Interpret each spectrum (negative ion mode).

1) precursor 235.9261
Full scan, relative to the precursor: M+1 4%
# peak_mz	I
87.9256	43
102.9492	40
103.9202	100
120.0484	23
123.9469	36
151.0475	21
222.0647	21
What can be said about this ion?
Reads as inorganic or metal-containing ion. Observed at 1.7 min. Energy setting: 57.

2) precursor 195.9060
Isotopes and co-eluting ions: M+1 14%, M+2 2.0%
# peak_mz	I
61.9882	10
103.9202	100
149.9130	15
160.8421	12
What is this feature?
Reads as inorganic or metal-containing ion. Observed at 1.7 min. Energy setting: 57.

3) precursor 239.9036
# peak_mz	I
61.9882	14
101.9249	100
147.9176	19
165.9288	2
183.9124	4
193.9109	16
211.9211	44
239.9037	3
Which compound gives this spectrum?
Reads as inorganic or metal-containing ion. Observed at 1.7 min. Energy setting: 57.

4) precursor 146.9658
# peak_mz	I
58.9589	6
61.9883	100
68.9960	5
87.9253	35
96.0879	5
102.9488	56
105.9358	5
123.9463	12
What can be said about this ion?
Reads as inorganic or metal-containing ion. The spectrum may be mixed. Observed at 1.8 min. Energy setting: 57.

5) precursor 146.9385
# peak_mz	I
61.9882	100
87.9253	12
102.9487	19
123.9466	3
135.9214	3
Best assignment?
Reads as inorganic or metal-containing ion. This scan alone may not settle the call. The spectrum may be mixed. Observed at 1.8 min. Energy setting: 57.

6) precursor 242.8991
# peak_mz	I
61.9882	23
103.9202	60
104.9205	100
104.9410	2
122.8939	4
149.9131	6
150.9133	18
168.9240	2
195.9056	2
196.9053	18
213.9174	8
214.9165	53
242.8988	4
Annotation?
Reads as inorganic or metal-containing ion. Observed at 1.8 min. Energy setting: 57.

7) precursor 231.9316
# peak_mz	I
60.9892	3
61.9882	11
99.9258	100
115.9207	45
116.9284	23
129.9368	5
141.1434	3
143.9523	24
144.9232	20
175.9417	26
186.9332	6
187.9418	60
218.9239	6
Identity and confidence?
Reads as inorganic or metal-containing ion. Observed at 1.8 min. Energy setting: 57.

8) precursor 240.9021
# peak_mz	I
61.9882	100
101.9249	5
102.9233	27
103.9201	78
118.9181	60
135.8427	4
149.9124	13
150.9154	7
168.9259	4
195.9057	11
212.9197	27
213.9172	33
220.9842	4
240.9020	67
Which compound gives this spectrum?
Reads as inorganic or metal-containing ion. Observed at 1.8 min. Energy setting: 57.

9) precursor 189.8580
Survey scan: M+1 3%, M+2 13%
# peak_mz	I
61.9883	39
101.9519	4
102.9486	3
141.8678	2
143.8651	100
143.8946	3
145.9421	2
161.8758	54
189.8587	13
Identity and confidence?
Reads as inorganic or metal-containing ion. This scan alone may not settle the call. Observed at 1.8 min. Energy setting: 57.

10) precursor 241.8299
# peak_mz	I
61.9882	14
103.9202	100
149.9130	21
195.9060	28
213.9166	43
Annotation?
Reads as inorganic or metal-containing ion. The spectrum may be mixed. Observed at 1.8 min. Energy setting: 57.

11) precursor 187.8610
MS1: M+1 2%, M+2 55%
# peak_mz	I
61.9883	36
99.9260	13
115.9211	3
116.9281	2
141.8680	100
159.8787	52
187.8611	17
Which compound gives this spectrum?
Reads as inorganic or metal-containing ion. Observed at 1.8 min. Energy setting: 57.

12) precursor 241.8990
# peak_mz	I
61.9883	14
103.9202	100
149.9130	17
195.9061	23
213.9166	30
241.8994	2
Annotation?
Reads as inorganic or metal-containing ion. Observed at 1.8 min. Energy setting: 57.

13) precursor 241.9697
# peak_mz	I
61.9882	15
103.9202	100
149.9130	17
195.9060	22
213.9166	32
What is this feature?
Reads as inorganic or metal-containing ion. The spectrum may be mixed. Observed at 1.8 min. Energy setting: 57.

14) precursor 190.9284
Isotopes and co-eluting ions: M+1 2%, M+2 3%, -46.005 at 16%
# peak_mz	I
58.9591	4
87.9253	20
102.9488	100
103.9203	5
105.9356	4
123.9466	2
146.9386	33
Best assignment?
Reads as inorganic or metal-containing ion. Observed at 1.8 min. Energy setting: 57.

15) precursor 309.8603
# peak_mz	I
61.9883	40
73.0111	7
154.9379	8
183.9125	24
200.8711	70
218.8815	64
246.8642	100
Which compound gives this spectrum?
Reads as inorganic or metal-containing ion. Observed at 1.8 min. Energy setting: 57.

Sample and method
Mass spectrometer: Thermo Q Exactive HF hybrid Orbitrap
Run type: blank
Data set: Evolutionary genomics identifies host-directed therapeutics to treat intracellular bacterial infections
